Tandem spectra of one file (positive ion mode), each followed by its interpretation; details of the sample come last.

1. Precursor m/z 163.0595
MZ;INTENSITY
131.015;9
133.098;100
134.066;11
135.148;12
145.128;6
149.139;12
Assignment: Tentative composition C6H11O5+. A better scan would help confirm this. Much of the strong signal is not assigned to this ion. Retention 640 s.

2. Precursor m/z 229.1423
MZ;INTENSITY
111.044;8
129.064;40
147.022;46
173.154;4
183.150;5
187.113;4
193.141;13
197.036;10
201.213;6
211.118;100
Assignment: Tentative composition C12H21O4+. A better scan would help confirm this. Much of the strong signal is not assigned to this ion. Retention 640 s.

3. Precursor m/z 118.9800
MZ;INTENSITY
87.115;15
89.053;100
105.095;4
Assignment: Likely inorganic or metal-containing ion. A better scan would help confirm this. Confidence 0.78. Retention 640 s.

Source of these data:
Organism: Homo sapiens
Mass spectrometer: LTQ Orbitrap Velos (Thermo Scientific)
Preparation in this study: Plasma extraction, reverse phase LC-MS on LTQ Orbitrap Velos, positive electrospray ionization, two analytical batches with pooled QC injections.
Run details: material: maternal plasma
Dataset: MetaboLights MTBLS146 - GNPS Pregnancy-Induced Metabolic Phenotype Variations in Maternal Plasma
